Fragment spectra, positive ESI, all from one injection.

Scan(id=1, prec_mz=581.4686, charge="1+", peak_mz=[301.1565, 175.0143, 133.0842, 217.1444, 355.2063, 71.0858, 302.1587, 85.1015, 69.0709, 271.1741, 175.9742, 371.2307], ab=[999, 251, 233, 195, 160, 109, 87, 84, 64, 40, 33, 32], assignment=["C15H26O4P+", "", "", "", "", "C5H11+", "", "C6H13+", "", "", "", ""])
ID: Likely formula C35H65O4P ([M+H]+, ion C35H66O4P+). Class: Organic phosphoric acids and derivatives. A better scan would help confirm this. Estimated probability 0.86. RT 741 s.

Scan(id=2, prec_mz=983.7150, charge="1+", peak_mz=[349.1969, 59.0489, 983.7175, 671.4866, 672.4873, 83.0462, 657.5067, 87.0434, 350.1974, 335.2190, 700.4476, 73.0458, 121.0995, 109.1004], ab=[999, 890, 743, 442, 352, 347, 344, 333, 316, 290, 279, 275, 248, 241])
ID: By mass alone: 109.1004 C8H13+, 87.0434 C4H7O2+, 59.0489 C3H7O+. No formula scored well. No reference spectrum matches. RT 740 s.

Scan(id=3, prec_mz=539.4216, charge="1+", peak_mz=[175.0148, 74.0955, 89.0589, 133.0847, 494.2768, 282.2780, 131.0706, 85.1030, 315.1735], ab=[999, 102, 85, 67, 56, 55, 36, 33, 31], assignment=["C6H8O4P+", "", "", "", "", "", "", "", ""])
ID: Likely formula C32H59O4P ([M+H]+, ion C32H60O4P+). Estimated probability 0.77. RT 739 s.
Possible structures for C32H59O4P [M+H]+ (probability): phenyl ditridecyl phosphate, CCCCCCCCCCCCCOP(=O)(OCCCCCCCCCCCCC)Oc1ccccc1 (0.27); CC(C)CCCCCCCCCCOP(=O)(OCCCCCCCCCCC(C)C)Oc1ccccc1 (in silico) (0.04); other (0.69)

Scan(id=4, prec_mz=533.4683, charge="1+", peak_mz=[57.0701, 71.0857, 98.9832, 85.1004, 141.1638, 99.1173, 239.1401, 125.0081, 211.1455, 99.0510], ab=[999, 939, 870, 388, 257, 194, 66, 62, 54, 53], assignment=["C4H9+", "C5H11+", "H4O4P+", "C6H13+", "C10H21+", "C7H15+", "C10H24O4P+", "", "C9H24O3P+", ""])
ID: Tentative composition C31H66O4P+. Estimated probability 0.58. RT 739 s.

Scan(id=5, prec_mz=539.4216, charge="1+", peak_mz=[77.0387, 175.0141, 97.0640, 70.0741, 57.0690, 441.4242, 484.2039, 98.9818, 157.0062, 69.0680], ab=[999, 531, 226, 221, 201, 160, 141, 125, 94, 64], assignment=["C6H5+", "", "C6H9O+", "", "C4H9+", "", "", "", "", ""])
ID: Tentative composition C32H60O4P+. Estimated probability 0.63. RT 741 s.
Possible structures for C32H59O4P [M+H]+ (probability): phenyl ditridecyl phosphate, CCCCCCCCCCCCCOP(=O)(OCCCCCCCCCCCCC)Oc1ccccc1 (0.42); other (0.58)

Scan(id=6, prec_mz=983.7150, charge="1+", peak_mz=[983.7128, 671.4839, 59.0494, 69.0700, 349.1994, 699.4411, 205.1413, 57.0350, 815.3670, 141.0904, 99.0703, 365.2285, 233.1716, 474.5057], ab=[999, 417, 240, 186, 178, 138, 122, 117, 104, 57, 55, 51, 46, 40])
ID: By mass alone: 69.0700 C5H9+, 59.0494 C3H7O+. No formula scored well. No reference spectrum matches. RT 739 s.

Scan(id=7, prec_mz=533.4683, charge="1+", peak_mz=[98.9830, 57.0695, 71.0861, 85.1016, 294.2223, 145.1013, 287.2607, 463.4100], ab=[999, 976, 251, 216, 59, 55, 55, 40], assignment=["", "C4H9+", "C5H11+", "C6H13+", "", "C11H13+", "", ""])
ID: Tentative composition C31H66O4P+. Estimated probability 0.58. RT 740 s.

Scan(id=8, prec_mz=533.4683, charge="1+", peak_mz=[98.9843, 71.0850, 57.0705, 86.1043, 282.2776, 135.1135, 72.0891, 58.0732, 85.1011, 162.1000, 442.1904], ab=[999, 434, 341, 167, 159, 138, 114, 111, 72, 48, 38], assignment=["H4O4P+", "C5H11+", "C4H9+", "", "", "", "", "", "C6H13+", "", ""])
ID: Tentative composition C31H66O4P+. Estimated probability 0.58. RT 739 s.

Scan(id=9, prec_mz=539.4216, charge="1+", peak_mz=[175.0155, 77.0377, 176.0140, 69.0692, 91.0627, 133.0851, 188.1246, 57.0698, 363.1806], ab=[999, 202, 140, 65, 58, 54, 49, 46, 35], assignment=["C6H8O4P+", "C6H5+", "", "C5H9+", "", "", "", "C4H9+", ""])
ID: Likely formula C32H59O4P ([M+H]+, ion C32H60O4P+). A better scan would help confirm this. Estimated probability 0.75. RT 739 s.
Possible structures for C32H59O4P [M+H]+ (probability): phenyl ditridecyl phosphate, CCCCCCCCCCCCCOP(=O)(OCCCCCCCCCCCCC)Oc1ccccc1 (0.20); CC(C)CCCCCCCCCCOP(=O)(OCCCCCCCCCCC(C)C)Oc1ccccc1 (in silico) (0.03); other (0.77)

Scan(id=10, prec_mz=539.4216, charge="1+", peak_mz=[175.0144, 71.0853, 67.0535, 79.0529, 77.0374, 102.0904, 176.0182, 124.1199, 57.0697, 88.0752, 272.2361, 58.0712, 85.1033, 157.0038], ab=[999, 375, 340, 253, 221, 178, 167, 147, 145, 127, 106, 90, 42, 34], assignment=["C6H8O4P+", "C5H11+", "C5H7+", "", "", "", "", "", "C4H9+", "", "", "", "", ""])
ID: Tentative composition C32H60O4P+. Estimated probability 0.62. RT 739 s.
Possible structures for C32H59O4P [M+H]+ (probability): CC(C)CCCCCCCCCCOP(OCCCCCCCCCCC(C)C)Oc1ccc(O)cc1 (in silico) (0.14); other (0.86)

Scan(id=11, prec_mz=539.4216, charge="1+", peak_mz=[77.0380, 175.0148, 89.0582, 57.0696, 161.1323, 151.0340, 56.0570, 186.1264, 85.1037, 386.3761, 55.0543, 324.2328, 138.9936, 96.0519], ab=[999, 752, 328, 304, 281, 242, 242, 234, 187, 178, 151, 104, 103, 100], assignment=["C6H5+", "C6H8O4P+", "", "C4H9+", "C12H17+", "", "", "", "", "", "C4H7+", "", "", ""])
ID: Tentative composition C32H60O4P+. Estimated probability 0.53. RT 740 s.
Possible structures for C32H59O4P [M+H]+ (probability): phenyl ditridecyl phosphate, CCCCCCCCCCCCCOP(=O)(OCCCCCCCCCCCCC)Oc1ccccc1 (0.35); other (0.65)

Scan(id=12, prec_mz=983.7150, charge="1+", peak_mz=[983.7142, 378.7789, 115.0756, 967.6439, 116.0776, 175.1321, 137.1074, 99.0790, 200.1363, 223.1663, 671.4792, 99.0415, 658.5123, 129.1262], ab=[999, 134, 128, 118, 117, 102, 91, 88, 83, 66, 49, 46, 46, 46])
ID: By mass alone: 137.1074 C8H13N2+, 115.0756 C6H11O2+. No formula scored well. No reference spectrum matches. RT 740 s.

Scan(id=13, prec_mz=539.4216, charge="1+", peak_mz=[175.0150, 133.0861, 89.0565, 176.0160, 71.0863, 223.1522, 327.1987, 57.0688], ab=[999, 192, 118, 102, 83, 51, 45, 38], assignment=["C6H8O4P+", "", "", "", "C5H11+", "", "", ""])
ID: Likely formula C32H59O4P ([M+H]+, ion C32H60O4P+). Estimated probability 0.80. RT 740 s.
Possible structures for C32H59O4P [M+H]+ (probability): phenyl ditridecyl phosphate, CCCCCCCCCCCCCOP(=O)(OCCCCCCCCCCCCC)Oc1ccccc1 (0.27); CC(C)CCCCCCCCCCOP(=O)(OCCCCCCCCCCC(C)C)Oc1ccccc1 (in silico) (0.04); other (0.69)

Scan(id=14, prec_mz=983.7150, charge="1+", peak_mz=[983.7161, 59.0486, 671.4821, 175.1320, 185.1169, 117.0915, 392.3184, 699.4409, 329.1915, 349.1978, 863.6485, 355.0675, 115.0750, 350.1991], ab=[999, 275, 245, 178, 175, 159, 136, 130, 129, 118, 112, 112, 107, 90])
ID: By mass alone: 117.0915 C6H13O2+, 59.0486 C3H7O+. No formula scored well. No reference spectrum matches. RT 740 s.

Scan(id=15, prec_mz=539.4216, charge="1+", peak_mz=[175.0147, 133.0854, 176.0160], ab=[999, 136, 43], assignment=["C6H8O4P+", "", ""])
ID: Tentative composition C32H60O4P+. A better scan would help confirm this. Estimated probability 0.79. RT 741 s.

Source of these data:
Sample origin: Tunicata
Instrument: 6545 Q-TOF LC/MS
Preparation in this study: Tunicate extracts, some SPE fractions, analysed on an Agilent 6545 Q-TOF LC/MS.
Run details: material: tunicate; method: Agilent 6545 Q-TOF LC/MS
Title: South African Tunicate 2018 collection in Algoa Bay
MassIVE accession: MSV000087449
